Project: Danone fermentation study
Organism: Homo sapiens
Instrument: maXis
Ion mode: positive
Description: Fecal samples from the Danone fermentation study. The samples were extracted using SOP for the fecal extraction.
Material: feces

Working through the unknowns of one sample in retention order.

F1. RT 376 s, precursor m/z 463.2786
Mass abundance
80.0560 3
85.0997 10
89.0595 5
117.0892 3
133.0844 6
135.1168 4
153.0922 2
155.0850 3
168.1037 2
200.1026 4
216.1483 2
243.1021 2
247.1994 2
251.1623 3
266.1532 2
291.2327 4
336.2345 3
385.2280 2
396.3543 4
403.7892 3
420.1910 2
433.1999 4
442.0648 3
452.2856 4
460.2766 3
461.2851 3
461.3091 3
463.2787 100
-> Low-mass fragments fit 155.0850 C12H11+, 135.1168 C10H15+, 89.0595 C4H9O2+. Formula: undetermined. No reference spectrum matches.

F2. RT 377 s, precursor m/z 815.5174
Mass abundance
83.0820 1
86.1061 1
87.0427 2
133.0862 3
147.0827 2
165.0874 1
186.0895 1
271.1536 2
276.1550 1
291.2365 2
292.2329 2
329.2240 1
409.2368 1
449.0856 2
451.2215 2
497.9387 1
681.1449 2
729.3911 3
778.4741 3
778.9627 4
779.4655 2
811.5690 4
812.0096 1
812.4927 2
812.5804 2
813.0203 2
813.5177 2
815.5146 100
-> Best ion formula, uncertain: C41H76NaO14+. This ion alone may not settle the call.

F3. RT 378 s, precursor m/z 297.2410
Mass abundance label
81.0708 8
85.0667 8
93.0679 9
97.1005 4 C7H13+
99.0802 6 C6H11O+
107.0832 6
109.0965 5
121.1022 9
123.1161 9 C9H15+
135.1165 11 C10H15+
136.1218 4
137.0965 7 C9H13O+
151.1519 5
153.0894 10
153.1279 50 C10H17O+
154.1240 5
163.1167 6
163.1448 5
167.1035 5
167.1428 6 C11H19O+
169.1592 5 C11H21O+
181.1600 9
183.1391 15
243.2005 9
251.2375 20 C17H31O+ loss of CH2O2
261.2201 24 C18H29O+ loss of 2 H2O
279.2309 100 C18H31O2+ loss of H2O
280.2362 22
-> C18H33O3+; most likely C18H32O3 as [M+H]+. No structure assigned.

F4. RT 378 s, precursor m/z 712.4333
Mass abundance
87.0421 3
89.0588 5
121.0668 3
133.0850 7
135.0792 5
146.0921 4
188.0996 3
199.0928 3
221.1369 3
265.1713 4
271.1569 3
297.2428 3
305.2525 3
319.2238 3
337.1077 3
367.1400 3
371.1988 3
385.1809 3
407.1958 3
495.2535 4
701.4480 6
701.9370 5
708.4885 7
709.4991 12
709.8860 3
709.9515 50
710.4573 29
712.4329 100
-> Low-mass fragments fit 146.0921 C5H12N3O2+, 89.0588 C4H9O2+. Formula: undetermined. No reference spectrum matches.

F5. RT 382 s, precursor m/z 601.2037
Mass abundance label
133.0867 1 C6H13O3+
165.0931 1
171.1350 1
177.1071 1
233.0789 9 C11H14NaO4+
234.0837 1
261.2200 1
265.2504 1
283.2657 1
284.2675 1
381.0948 7
382.0975 2
383.0933 1 C15H20NaO10+
479.1629 3
480.1667 1
495.2479 1
564.3613 1
591.3751 1
601.2037 100 C32H34NaO10+ (precursor)
-> Best ion formula, uncertain: C32H34NaO10+. A better scan would help confirm this.

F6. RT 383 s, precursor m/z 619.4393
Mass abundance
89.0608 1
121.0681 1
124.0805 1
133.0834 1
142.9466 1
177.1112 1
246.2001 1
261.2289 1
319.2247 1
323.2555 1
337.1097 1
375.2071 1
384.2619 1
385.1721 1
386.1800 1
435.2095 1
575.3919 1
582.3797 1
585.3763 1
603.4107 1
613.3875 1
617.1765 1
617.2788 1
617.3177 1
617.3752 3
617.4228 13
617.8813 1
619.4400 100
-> Best ion formula, uncertain: C31H64NaO10+. This ion alone may not settle the call.

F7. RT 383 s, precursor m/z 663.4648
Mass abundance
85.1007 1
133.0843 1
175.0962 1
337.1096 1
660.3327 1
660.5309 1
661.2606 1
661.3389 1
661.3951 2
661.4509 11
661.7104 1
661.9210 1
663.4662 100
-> Best ion formula, uncertain: C33H68NaO11+. This ion alone may not settle the call.

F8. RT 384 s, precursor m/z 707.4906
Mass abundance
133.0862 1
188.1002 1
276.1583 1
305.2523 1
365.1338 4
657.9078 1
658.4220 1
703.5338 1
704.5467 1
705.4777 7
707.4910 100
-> Best ion formula, uncertain: C35H72NaO12+. This ion alone may not settle the call.

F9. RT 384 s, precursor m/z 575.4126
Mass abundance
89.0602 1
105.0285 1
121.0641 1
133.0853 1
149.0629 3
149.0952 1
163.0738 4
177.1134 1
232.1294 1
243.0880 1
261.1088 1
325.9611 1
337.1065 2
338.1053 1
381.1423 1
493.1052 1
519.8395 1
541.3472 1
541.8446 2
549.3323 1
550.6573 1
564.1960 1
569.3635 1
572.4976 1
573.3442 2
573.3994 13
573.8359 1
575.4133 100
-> Composition C29H60NaO9+; not identified further. This ion alone may not settle the call.

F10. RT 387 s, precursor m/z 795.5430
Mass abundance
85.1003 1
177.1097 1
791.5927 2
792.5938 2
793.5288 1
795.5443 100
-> Best ion formula, uncertain: C39H80NaO14+. This ion alone may not settle the call.

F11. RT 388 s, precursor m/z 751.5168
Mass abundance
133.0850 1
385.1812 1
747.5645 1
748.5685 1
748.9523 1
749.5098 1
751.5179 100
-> Best ion formula, uncertain: C37H76NaO13+. This ion alone may not settle the call.

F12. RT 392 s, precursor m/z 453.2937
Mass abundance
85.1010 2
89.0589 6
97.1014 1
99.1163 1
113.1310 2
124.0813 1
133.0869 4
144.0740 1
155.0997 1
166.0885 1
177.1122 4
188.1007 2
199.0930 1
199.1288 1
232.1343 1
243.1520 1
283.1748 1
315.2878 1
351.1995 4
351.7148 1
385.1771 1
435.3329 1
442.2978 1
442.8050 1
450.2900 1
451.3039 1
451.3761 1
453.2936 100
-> Low-mass fragments fit 99.1163 C7H15+, 97.1014 C7H13+, 89.0589 C4H9O2+, 85.1010 C6H13+. Formula: undetermined. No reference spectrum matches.

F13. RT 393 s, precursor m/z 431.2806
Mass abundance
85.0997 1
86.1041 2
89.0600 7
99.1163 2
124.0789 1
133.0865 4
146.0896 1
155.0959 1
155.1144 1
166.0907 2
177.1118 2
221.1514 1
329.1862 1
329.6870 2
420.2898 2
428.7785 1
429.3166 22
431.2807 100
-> Low-mass fragments fit 133.0865 C6H13O3+, 99.1163 C7H15+, 89.0600 C4H9O2+. Formula: undetermined. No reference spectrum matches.

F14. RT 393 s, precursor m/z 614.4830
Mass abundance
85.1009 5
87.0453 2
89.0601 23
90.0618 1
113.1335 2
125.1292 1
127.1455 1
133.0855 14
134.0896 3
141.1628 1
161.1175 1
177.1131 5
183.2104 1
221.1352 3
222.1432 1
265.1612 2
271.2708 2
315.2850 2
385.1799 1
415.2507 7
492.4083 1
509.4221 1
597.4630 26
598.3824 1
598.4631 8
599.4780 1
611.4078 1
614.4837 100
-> Best ion formula, uncertain: C31H68NO10+. A better scan would help confirm this.

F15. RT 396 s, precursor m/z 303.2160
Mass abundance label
89.0231 100 C3H5O3+
145.0855 95 C7H13O3+
146.0881 8
201.1477 19 C11H21O3+
-> Likely dibutyl 2-butoxybutanedioate, CCCCOC(=O)CC(OCCCC)C(=O)OCCCC (C16H30O5, [M+H]+).
Structure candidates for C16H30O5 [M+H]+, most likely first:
  0.72 dibutyl 2-butoxybutanedioate, CCCCOC(=O)CC(OCCCC)C(=O)OCCCC
  0.03 bis(2-methylpropyl) 2-(2-methylpropoxy)butanedioate, CC(C)COC(=O)CC(OCC(C)C)C(=O)OCC(C)C
  0.25 something else

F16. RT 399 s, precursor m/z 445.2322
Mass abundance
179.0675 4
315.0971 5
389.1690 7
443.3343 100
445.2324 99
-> Best ion formula, uncertain: C20H39NaO7P+.

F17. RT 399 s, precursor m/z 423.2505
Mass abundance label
134.9841 15 C3H4O4P+
152.9942 30 C3H6O5P+
162.9784 21 C4H4O5P+
180.9890 100 C4H6O6P+
181.9945 5
198.9999 23 C4H8O7P+
237.0513 27 C8H14O6P+
255.0615 4 C8H16O7P+
293.1150 20 C12H22O6P+
311.1236 14 C12H24O7P+
349.1761 10 C16H30O6P+ loss of C4H10O
367.1885 23 C16H32O7P+ loss of C4H8
423.2501 26 C20H40O7P+ (precursor)
-> Likely dibutyl 2-dibutoxyphosphorylbutanedioate, CCCCOC(=O)CC(C(=O)OCCCC)P(=O)(OCCCC)OCCCC (C20H39O7P, [M+H]+).
Structure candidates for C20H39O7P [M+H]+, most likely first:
  0.76 dibutyl 2-dibutoxyphosphorylbutanedioate, CCCCOC(=O)CC(C(=O)OCCCC)P(=O)(OCCCC)OCCCC
  0.24 something else

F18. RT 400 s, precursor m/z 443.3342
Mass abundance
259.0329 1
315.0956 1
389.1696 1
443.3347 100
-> Best ion formula, uncertain: C23H48NaO6+. This ion alone may not settle the call.

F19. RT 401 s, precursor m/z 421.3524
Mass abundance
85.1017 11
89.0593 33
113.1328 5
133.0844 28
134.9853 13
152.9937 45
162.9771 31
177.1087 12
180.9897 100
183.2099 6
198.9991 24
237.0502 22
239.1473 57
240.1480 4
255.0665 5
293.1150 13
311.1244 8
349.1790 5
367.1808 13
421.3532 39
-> C23H49O6+; most likely C23H48O6 as [M+H]+. No structure assigned. Some main peaks are unassigned, so the spectrum may be mixed.
